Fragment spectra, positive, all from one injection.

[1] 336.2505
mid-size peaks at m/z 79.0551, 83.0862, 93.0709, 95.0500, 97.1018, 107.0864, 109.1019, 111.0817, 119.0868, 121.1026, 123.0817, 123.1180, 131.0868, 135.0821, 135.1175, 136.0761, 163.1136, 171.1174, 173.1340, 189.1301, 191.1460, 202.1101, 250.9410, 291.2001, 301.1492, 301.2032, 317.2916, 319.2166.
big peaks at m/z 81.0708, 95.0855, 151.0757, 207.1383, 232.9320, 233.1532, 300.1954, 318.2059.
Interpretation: Ion C20H34NO3+, likely [M+NH4]+ of C20H30O3; structure open. RT 4.1 min.

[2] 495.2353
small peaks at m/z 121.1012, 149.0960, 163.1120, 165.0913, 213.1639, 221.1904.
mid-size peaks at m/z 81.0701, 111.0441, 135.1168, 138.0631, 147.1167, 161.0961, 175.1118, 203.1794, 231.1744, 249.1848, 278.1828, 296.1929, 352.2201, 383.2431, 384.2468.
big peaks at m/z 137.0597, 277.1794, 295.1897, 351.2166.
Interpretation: By mass alone: 147.1167 C11H15+, 135.1168 C10H15+, 81.0701 C6H9+. RT 4.1 min.

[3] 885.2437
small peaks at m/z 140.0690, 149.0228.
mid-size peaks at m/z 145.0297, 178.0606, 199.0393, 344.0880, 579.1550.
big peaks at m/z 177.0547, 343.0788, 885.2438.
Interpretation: [M+Na]+ of C40H46O21; a weak lead is COc1cc(C=CC(=O)OCC2OC(COC(C)=O)(OC3OC(COC(C)=O)C(O)C(OC(C)=O)C3OC(C)=O)C(OC(=O)C=Cc3ccc(O)c(OC)c3)C2O)ccc1O or something close to it. (p = 0.53). RT 4.2 min.
Peak formulas, by exact mass: 149.0228 C8H5O3+; 177.0547 C10H9O3+; 199.0393 C12H7O3+; 343.0788 C16H16NaO7+; 885.2438 precursor
Ranked candidates for C40H46O21 [M+Na]+: COc1cc(C=CC(=O)OCC2OC(COC(C)=O)(OC3OC(COC(C)=O)C(OC(C)=O)C(O)C3OC(C)=O)C(OC(=O)C=Cc3ccc(O)c(OC)c3)C2O)ccc1O (0.30); COc1cc(C=CC(=O)OCC2OC(COC(C)=O)(OC3OC(COC(C)=O)C(O)C(OC(C)=O)C3OC(C)=O)C(OC(=O)C=Cc3ccc(O)c(OC)c3)C2O)ccc1O (0.19); COc1cc(C=CC(=O)OCC2OC(COC(C)=O)(OC3OC(COC(C)=O)C(OC(C)=O)C(OC(C)=O)C3O)C(OC(=O)C=Cc3ccc(O)c(OC)c3)C2O)ccc1O (0.12); COc1cc(C=CC(=O)OCC2OC(CO)(OC3OC(COC(C)=O)C(OC(C)=O)C(OC(C)=O)C3OC(C)=O)C(OC(=O)C=Cc3ccc(O)c(OC)c3)C2O)ccc1O (0.06); none of these (0.33)

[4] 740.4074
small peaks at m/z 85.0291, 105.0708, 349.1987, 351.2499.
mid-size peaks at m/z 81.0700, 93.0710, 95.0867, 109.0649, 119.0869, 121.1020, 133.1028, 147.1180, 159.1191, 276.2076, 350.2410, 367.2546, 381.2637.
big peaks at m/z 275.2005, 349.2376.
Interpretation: Ion C34H62NO16+, likely [M+NH4]+ of C34H58O16; structure open. (p = 0.75). RT 4.1 min.
Peak formulas, by exact mass: 81.0700 C6H9+; 85.0291 C4H5O2+; 105.0708 C8H9+; 109.0649 C7H9O+; 275.2005 C18H27O2+; 276.2076 C18H28O2+•; 349.2376 C21H33O4+; 381.2637 C22H37O5+

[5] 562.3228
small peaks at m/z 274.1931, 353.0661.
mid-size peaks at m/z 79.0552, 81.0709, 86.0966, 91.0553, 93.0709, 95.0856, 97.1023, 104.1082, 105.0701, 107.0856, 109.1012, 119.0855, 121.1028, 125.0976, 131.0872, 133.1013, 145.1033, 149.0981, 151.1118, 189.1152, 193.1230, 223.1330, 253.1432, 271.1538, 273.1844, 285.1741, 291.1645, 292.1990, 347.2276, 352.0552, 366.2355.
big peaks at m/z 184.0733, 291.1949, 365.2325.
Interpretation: By mass alone: 133.1013 C10H13+, 119.0855 C9H11+, 109.1012 C8H13+, 107.0856 C8H11+, 105.0701 C8H9+, 95.0856 C7H11+, 86.0966 C5H12N+, 79.0552 C6H7+. RT 4.1 min.

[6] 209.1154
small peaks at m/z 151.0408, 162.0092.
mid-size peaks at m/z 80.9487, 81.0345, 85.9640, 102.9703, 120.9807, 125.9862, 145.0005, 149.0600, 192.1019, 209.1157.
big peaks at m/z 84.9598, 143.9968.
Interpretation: Ion formula probably C10H18NaO3+. This spectrum alone may not be enough to confirm it. Much of the strong signal is not assigned to this ion. RT 4.1 min.

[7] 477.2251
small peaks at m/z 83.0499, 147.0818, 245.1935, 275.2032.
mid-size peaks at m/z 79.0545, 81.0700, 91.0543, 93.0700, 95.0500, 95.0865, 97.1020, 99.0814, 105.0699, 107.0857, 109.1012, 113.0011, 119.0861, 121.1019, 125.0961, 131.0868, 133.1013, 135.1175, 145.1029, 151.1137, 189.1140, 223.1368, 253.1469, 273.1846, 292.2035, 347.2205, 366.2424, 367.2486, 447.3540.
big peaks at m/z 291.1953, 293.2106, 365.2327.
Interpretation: By mass alone: 135.1175 C10H15+, 133.1013 C10H13+, 119.0861 C9H11+, 109.1012 C8H13+, 107.0857 C8H11+, 105.0699 C8H9+, 99.0814 C6H11O+, 97.1020 C7H13+, 95.0865 C7H11+, 95.0500 C6H7O+, 93.0700 C7H9+, 91.0543 C7H7+, 81.0700 C6H9+, 79.0545 C6H7+. RT 4.1 min.

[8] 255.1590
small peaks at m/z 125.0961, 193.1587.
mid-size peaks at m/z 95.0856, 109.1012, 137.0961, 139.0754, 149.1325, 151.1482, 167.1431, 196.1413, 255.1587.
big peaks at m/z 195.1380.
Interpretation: Ion C14H23O4+, likely [M+H]+ of C14H22O4; structure open. (p = 0.90). RT 4.2 min.
Peak formulas, by exact mass: 95.0856 C7H11+; 109.1012 C8H13+; 125.0961 C8H13O+; 137.0961 C9H13O+; 139.0754 C8H11O2+; 149.1325 C11H17+; 151.1482 C11H19+; 167.1431 C11H19O+ loss of C3H4O3; 193.1587 C13H21O+ loss of CH2O3; 195.1380 C12H19O2+ loss of C2H4O2; 255.1587 precursor

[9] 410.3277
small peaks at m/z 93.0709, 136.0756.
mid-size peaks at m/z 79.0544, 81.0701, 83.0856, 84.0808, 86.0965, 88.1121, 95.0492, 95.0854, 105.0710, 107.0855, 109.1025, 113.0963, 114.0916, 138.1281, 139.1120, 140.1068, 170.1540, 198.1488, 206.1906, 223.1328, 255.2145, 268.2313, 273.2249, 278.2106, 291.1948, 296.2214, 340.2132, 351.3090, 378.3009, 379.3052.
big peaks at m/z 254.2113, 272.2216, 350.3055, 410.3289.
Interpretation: Ion formula probably C24H44NO4+. A better scan would help confirm this. (p = 0.74). RT 4.2 min.
Peak formulas, by exact mass: 79.0544 C6H7+; 81.0701 C6H9+; 83.0856 C6H11+; 84.0808 C5H10N+; 86.0965 C5H12N+; 88.1121 C5H14N+; 95.0492 C6H7O+; 95.0854 C7H11+; 107.0855 C8H11+; 113.0963 C7H13O+; 114.0916 C6H12NO+; 136.0756 C8H10NO+; 138.1281 C9H16N+; 139.1120 C9H15O+; 140.1068 C8H14NO+; 170.1540 C10H20NO+; 198.1488 C11H20NO2+; 206.1906 C14H24N+; 223.1328 C13H19O3+; 254.2113 C15H28NO2+; 272.2216 C15H30NO3+; 278.2106 C17H28NO2+; 296.2214 C17H30NO3+; 350.3055 C22H40NO2+ loss of C2H4O2; 378.3009 C23H40NO3+ loss of CH4O; 410.3289 precursor

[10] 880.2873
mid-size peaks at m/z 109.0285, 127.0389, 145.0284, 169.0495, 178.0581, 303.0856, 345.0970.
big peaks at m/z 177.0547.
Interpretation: [M+NH4]+ of C40H46O21; a weak lead is COc1cc(C=CC(=O)OCC2OC(COC(C)=O)(OC3OC(COC(C)=O)C(O)C(OC(C)=O)C3OC(C)=O)C(OC(=O)C=Cc3ccc(O)c(OC)c3)C2O)ccc1O or something close to it. Class: Carboxylic acids and derivatives. (p = 0.53). RT 4.2 min.
Peak formulas, by exact mass: 109.0285 C6H5O2+; 127.0389 C6H7O3+; 145.0284 C9H5O2+; 169.0495 C8H9O4+; 177.0547 C10H9O3+; 303.0856 C16H15O6+; 345.0970 C18H17O7+
Ranked candidates for C40H46O21 [M+NH4]+: COc1cc(C=CC(=O)OCC2OC(COC(C)=O)(OC3OC(COC(C)=O)C(OC(C)=O)C(O)C3OC(C)=O)C(OC(=O)C=Cc3ccc(O)c(OC)c3)C2O)ccc1O (0.30); COc1cc(C=CC(=O)OCC2OC(COC(C)=O)(OC3OC(COC(C)=O)C(O)C(OC(C)=O)C3OC(C)=O)C(OC(=O)C=Cc3ccc(O)c(OC)c3)C2O)ccc1O (0.19); COc1cc(C=CC(=O)OCC2OC(COC(C)=O)(OC3OC(COC(C)=O)C(OC(C)=O)C(OC(C)=O)C3O)C(OC(=O)C=Cc3ccc(O)c(OC)c3)C2O)ccc1O (0.09); none of these (0.42)

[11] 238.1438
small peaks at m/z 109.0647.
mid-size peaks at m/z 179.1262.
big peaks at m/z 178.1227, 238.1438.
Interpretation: Ion C13H20NO3+, likely [M+H]+ of C13H19NO3; structure open. (p = 0.77). RT 4.1 min.
Peak formulas, by exact mass: 109.0647 C7H9O+; 178.1227 C11H16NO+ loss of C2H4O2; 238.1438 precursor

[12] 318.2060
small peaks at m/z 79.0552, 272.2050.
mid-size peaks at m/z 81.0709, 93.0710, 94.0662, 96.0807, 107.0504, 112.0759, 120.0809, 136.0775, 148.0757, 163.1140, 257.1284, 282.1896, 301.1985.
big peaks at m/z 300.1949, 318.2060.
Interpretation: Ion formula probably C19H28NO3+. A better scan would help confirm this. (p = 0.87). RT 4.1 min.
Peak formulas, by exact mass: 79.0552 C6H7+; 96.0807 C6H10N+; 112.0759 C6H10NO+; 120.0809 C8H10N+; 148.0757 C9H10NO+; 300.1949 C19H26NO2+ loss of H2O; 318.2060 precursor

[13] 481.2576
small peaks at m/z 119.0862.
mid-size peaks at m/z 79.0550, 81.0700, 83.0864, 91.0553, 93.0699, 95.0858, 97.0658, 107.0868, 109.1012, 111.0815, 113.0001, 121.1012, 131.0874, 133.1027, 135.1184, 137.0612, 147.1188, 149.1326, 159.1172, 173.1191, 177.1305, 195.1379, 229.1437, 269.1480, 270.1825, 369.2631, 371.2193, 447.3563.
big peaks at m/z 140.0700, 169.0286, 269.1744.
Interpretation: By mass alone: 159.1172 C12H15+, 149.1326 C11H17+, 109.1012 C8H13+, 95.0858 C7H11+, 93.0699 C7H9+, 83.0864 C6H11+, 81.0700 C6H9+, 79.0550 C6H7+. RT 4.1 min.

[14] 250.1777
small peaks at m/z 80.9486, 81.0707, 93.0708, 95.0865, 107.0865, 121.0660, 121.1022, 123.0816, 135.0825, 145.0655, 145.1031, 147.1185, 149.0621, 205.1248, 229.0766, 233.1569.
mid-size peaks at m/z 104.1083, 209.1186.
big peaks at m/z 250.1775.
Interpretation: The ion is C13H25NNaO2+. This ion alone may not settle the call. RT 4.1 min.

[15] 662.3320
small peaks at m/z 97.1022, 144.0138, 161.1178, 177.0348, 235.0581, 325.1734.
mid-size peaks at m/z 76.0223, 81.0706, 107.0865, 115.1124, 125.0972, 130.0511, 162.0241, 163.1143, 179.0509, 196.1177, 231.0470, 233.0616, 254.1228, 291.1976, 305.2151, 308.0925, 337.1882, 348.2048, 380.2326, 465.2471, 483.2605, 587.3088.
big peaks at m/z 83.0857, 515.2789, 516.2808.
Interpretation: Ion formula probably C30H52N3O11S+. A better scan would help confirm this. (p = 0.76). RT 4.2 min.
Peak formulas, by exact mass: 76.0223 C2H6NS+; 81.0706 C6H9+; 83.0857 C6H11+; 107.0865 C8H11+; 115.1124 C7H15O+; 144.0138 CH6NO7+; 161.1178 C8H17O3+; 162.0241 C8H6N2S+•; 163.1143 C8H19OS+; 179.0509 C8H9N3S+•; 196.1177 C7H18NO5+; 233.0616 C4H13N2O9+; 235.0581 C16H11S+; 254.1228 C9H20NO7+; 305.2151 C16H33O3S+; 325.1734 C20H25N2S+; 348.2048 C19H28N2O4+•; 515.2789 C25H43N2O7S+

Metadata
Species: Zea mays
Acquired on: Q-Exactive
Study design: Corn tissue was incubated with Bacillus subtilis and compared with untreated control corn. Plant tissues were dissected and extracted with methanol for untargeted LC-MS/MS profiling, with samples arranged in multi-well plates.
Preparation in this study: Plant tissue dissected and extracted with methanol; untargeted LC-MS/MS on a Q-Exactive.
Treatment: untreated control
Extract: methanol
Material: corn plant tissue
Data set: Corn-Bacillus Interaction V
Tags: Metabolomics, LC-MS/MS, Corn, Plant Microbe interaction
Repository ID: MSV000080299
